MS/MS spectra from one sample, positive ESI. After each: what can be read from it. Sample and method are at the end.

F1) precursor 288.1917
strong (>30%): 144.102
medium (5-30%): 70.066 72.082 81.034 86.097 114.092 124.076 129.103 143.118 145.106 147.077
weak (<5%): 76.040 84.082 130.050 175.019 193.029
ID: Ion C13H26N3O4+, likely [M+H]+ of C13H25N3O4; structure open. Class: Carboxylic acids and derivatives. tR 6.6 min.

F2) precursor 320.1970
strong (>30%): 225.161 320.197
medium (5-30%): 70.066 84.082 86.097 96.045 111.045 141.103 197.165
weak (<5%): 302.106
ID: Formula candidates: C17H26N3O3+ (74% of fragment height). Top candidate: [M+H]+ of C17H25N3O3. Fragments with one fitting formula: 141.103 C7H13N2O+, 111.045 C6H7O2+, 70.066 C4H8N+. tR 6.6 min.

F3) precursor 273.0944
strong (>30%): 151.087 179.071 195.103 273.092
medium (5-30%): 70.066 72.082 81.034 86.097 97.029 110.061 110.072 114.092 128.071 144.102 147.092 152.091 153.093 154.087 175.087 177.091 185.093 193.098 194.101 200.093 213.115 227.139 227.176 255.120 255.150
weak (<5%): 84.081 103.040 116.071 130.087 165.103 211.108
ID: Fragments with one fitting formula: 147.092 C9H11N2+, 72.082 C4H10N+, 70.066 C4H8N+. tR 6.6 min.

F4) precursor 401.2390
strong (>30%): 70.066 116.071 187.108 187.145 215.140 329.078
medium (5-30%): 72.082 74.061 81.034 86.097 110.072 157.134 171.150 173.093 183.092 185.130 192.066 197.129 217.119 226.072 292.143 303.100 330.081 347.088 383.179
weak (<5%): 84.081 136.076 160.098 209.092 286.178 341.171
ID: Ion C18H33N4O6+, likely [M+H]+ of C18H32N4O6; structure open. tR 6.6 min.

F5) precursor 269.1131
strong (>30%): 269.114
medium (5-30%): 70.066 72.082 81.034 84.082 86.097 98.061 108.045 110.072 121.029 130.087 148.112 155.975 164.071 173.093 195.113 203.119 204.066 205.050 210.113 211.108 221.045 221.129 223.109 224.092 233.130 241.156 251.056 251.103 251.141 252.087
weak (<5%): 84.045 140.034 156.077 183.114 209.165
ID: Tentative composition C12H17N2O5+. tR 6.6 min.

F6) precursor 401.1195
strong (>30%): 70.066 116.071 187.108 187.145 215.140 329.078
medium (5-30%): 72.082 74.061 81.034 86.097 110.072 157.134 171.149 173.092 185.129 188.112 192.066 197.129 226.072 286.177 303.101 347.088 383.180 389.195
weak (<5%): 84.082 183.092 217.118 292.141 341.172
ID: Formula candidates: C16H21N2O10+ (88% of fragment height). Fragments with one fitting formula: 116.071 C5H10NO2+, 72.082 C4H10N+, 70.066 C4H8N+. tR 6.6 min.

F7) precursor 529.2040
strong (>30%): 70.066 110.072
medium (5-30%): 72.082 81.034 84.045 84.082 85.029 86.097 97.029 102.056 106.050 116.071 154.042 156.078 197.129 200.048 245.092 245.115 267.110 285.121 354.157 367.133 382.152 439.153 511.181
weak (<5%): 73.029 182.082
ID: Fragments with one fitting formula: 110.072 C5H8N3+, 86.097 C5H12N+, 70.066 C4H8N+. tR 6.6 min.

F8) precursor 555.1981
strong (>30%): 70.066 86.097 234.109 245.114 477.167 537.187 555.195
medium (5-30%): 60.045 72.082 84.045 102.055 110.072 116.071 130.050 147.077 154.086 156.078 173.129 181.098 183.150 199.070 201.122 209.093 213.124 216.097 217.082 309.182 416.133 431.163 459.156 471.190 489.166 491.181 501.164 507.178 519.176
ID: Fragments with one fitting formula: 147.077 C5H11N2O3+, 86.097 C5H12N+, 70.066 C4H8N+. tR 6.6 min.

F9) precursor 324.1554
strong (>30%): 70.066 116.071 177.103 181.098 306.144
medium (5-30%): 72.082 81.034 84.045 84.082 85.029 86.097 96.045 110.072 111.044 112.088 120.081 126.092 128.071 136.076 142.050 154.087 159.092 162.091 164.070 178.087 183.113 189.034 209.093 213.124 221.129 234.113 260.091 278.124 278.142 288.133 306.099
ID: Fragments with one fitting formula: 116.071 C5H10NO2+, 96.045 C5H6NO+, 70.066 C4H8N+. tR 6.6 min.

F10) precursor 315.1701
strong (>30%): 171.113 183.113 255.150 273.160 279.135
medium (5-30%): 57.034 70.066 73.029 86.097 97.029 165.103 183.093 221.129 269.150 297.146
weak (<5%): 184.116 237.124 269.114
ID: Formula candidates: C18H23N2O3+ (76% of fragment height). Top candidate: [M+H]+ of C18H22N2O3. Precursor loses C2H2O to 273.160, C2H4O2 to 255.150. Fragments with one fitting formula: 171.113 C8H15N2O2+, 165.103 C9H13N2O+, 97.029 C5H5O2+. tR 6.6 min.

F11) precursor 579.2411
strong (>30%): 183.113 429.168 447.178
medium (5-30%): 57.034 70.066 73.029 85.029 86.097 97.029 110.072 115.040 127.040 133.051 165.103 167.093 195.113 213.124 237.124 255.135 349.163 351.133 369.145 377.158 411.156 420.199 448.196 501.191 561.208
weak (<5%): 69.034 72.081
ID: Fragments with one fitting formula: 110.072 C5H8N3+, 73.029 C3H5O2+, 70.066 C4H8N+. tR 6.6 min.

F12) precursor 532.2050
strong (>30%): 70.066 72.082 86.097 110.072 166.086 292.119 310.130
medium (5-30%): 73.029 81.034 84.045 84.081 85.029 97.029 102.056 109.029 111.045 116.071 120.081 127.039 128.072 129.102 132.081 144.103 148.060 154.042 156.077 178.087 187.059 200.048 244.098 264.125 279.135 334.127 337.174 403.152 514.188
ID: Fragments with one fitting formula: 86.097 C5H12N+, 72.082 C4H10N+, 70.066 C4H8N+. tR 6.6 min.

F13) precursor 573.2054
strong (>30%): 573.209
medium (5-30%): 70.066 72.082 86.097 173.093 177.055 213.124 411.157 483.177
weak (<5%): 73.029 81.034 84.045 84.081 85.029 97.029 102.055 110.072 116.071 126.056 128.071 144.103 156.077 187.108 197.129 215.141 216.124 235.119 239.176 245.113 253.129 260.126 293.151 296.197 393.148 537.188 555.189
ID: Fragments with one fitting formula: 173.093 C7H13N2O3+, 86.097 C5H12N+, 70.066 C4H8N+. tR 6.6 min.

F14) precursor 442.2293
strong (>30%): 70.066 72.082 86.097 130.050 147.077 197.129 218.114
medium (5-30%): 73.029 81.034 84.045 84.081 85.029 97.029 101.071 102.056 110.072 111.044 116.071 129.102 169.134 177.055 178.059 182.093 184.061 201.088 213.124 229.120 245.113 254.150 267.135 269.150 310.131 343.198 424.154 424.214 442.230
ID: Tentative composition C19H32N5O7+. tR 6.6 min.
Ranked candidates for C19H31N5O7 [M+H]+: CCC(C)C(NC(=O)C(C)NC(=O)C1CCC(=O)N1)C(=O)NC(CCC(N)=O)C(=O)O (in silico): 0.11; other: 0.89

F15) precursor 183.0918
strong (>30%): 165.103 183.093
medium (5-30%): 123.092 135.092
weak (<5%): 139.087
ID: Not annotated. tR 6.6 min.

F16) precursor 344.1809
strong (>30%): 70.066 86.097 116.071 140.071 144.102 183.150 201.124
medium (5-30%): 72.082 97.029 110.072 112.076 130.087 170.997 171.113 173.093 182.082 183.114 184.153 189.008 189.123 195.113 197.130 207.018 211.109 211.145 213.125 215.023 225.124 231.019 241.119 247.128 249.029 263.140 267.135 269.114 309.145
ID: Ion C15H26N3O6+, likely [M+H]+ of C15H25N3O6; structure open. tR 6.6 min.

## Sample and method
Source given for the study: cereal vinegar sediment (food)
Acquired on: Q Exactive HF-X
Run details: method: positive mode, HSS T3, Q Exactive HF-X; extract: 80% methanol; material: cereal vinegar sediment
Title: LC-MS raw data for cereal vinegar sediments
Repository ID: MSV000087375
